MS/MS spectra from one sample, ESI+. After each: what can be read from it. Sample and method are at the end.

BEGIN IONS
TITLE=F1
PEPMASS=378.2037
84.0412 5
86.0966 6 C5H12N+
110.0710 5 C5H8N3+
116.0712 91 C5H10NO2+
118.0656 5 C8H8N+
119.0483 5 C8H7O+
136.0765 100 C8H10NO+
137.0805 10
235.1458 95 C13H19N2O2+ (C6H9NO3 lost)
236.1482 9
261.1133 6 C15H17O4+ (C4H11N3O lost)
263.1412 46 C17H17N3+•
264.1445 5
378.2019 7 precursor
END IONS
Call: Tentatively Tyr-Val-Pro, CC(C)C(NC(=O)C(N)Cc1ccc(O)cc1)C(=O)N1CCCC1C(=O)O or a related isomer (C19H27N3O5, [M+H]+). tR 1.6 min.
Possible structures for C19H27N3O5 [M+H]+ (probability): 0.27 Val-Tyr-Pro, CC(C)C(N)C(=O)NC(Cc1ccc(O)cc1)C(=O)N1CCCC1C(=O)O | 0.20 Tyr-Val-Pro, CC(C)C(NC(=O)C(N)Cc1ccc(O)cc1)C(=O)N1CCCC1C(=O)O | 0.53 not listed

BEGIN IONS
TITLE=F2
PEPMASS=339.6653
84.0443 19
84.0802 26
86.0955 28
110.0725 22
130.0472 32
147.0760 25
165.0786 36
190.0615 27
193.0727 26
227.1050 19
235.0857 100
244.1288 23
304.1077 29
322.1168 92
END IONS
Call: Small ions: 86.0955 C5H12N+, 84.0802 C5H10N+, 84.0443 C4H6NO+. Commonly read as 86.0955 (leucine or isoleucine immonium), 84.0802 (lysine or pipecolate immonium), 84.0443 (glutamate or glutamine fragment), though other structures fit. tR 1.6 min.

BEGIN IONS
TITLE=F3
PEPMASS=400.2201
86.0967 31 C5H12N+
102.0552 20 C4H8NO2+
155.1194 11
173.0933 37 C7H13N2O3+
181.0618 10 C8H9N2O3+
183.1128 11 C9H15N2O2+
187.1078 17 C8H15N2O3+
199.0714 11 C8H11N2O4+
201.0877 39 C8H13N2O4+ (C9H17N3O2 lost)
217.1167 14
270.1095 100 C11H16N3O5+ (C6H14N2O lost)
271.1162 12
355.2026 10
383.1966 11
END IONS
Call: C17H30N5O6+; most likely C17H29N5O6 as [M+H]+. No structure assigned. tR 1.6 min.

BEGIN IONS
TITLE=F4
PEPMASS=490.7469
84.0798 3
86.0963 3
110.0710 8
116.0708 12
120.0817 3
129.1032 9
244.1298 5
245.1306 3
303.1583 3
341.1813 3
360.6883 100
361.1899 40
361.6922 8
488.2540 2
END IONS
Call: Small ions: 129.1032 C6H13N2O+, 116.0708 C5H10NO2+, 110.0710 C5H8N3+. tR 1.6 min.

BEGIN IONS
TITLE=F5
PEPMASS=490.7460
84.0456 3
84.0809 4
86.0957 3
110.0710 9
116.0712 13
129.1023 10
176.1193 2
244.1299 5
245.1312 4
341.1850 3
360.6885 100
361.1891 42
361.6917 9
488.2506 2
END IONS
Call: Small ions: 116.0712 C5H10NO2+, 110.0710 C5H8N3+. tR 1.6 min.

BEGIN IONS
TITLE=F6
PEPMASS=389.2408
86.0968 100 C5H12N+
120.0660 26 C4H10NO3+
129.1024 49 C6H13N2O+
143.1176 19 C7H15N2O+
157.0971 38 C7H13N2O2+
171.1135 89 C8H15N2O2+
197.1303 44
219.1348 98 C9H19N2O4+ (C8H14N2O2 lost)
225.1609 21 C12H21N2O2+ (C5H12N2O4 lost)
258.1443 23 C11H20N3O4+ (C6H13NO2 lost)
270.1824 99 C13H24N3O3+ (C4H9NO3 lost)
276.1561 32 C11H22N3O5+ (C6H11NO lost)
371.2310 21 C17H31N4O5+ (H2O lost)
389.2430 25 precursor
END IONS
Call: Tentative composition C17H33N4O6+. tR 1.7 min.
Possible structures for C17H32N4O6 [M+H]+ (probability): 0.06 CC(C)CC(N)C(=O)NCC(=O)NC(C(=O)NC(C(=O)O)C(C)O)C(C)C (in silico) | 0.04 CC(N)C(=O)NC(C(=O)NC(C(=O)NC(C(=O)O)C(C)O)C(C)C)C(C)C | 0.03 CCC(C)C(N)C(=O)NCC(=O)NC(C(=O)NC(C(=O)O)C(C)O)C(C)C (in silico) | 0.87 not listed

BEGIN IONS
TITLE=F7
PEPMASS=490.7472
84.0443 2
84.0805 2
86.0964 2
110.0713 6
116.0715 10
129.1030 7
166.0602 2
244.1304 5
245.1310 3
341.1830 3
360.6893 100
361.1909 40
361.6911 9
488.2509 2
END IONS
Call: Small ions: 129.1030 C6H13N2O+, 116.0715 C5H10NO2+. tR 1.7 min.

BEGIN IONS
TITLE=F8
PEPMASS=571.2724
110.0713 10 C5H8N3+
120.0802 5 C8H10N+
185.0551 11 C7H9N2O4+
187.1083 100 C8H15N2O3+
188.1118 11
227.1076 7 C15H15O2+
245.1280 9 C14H17N2O2+
268.0920 13 C11H14N3O5+
286.1028 9 C11H16N3O6+
367.1636 11
385.1710 10 C16H25N4O7+ (C8H14N2O3 lost)
428.2138 9 C18H30N5O7+ (C6H9NO3 lost)
568.2743 24
569.2824 8
END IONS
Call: C24H39N6O10+; most likely C24H38N6O10 as [M+H]+. No structure assigned. This scan alone may not settle the call. tR 1.7 min.

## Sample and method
Sample origin: Escherichia coli
MS platform: maXis 4G
Study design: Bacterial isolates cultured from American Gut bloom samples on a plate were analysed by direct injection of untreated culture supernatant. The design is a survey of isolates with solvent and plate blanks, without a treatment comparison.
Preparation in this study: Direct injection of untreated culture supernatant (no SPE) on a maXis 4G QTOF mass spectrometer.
Extract: untreated, no SPE
Material: culture supernatant
Setting: American Gut bloom isolates
Method: direct injection, maXis 4G
Data set: AMG Bloom Attack untreated supernatant
Accession: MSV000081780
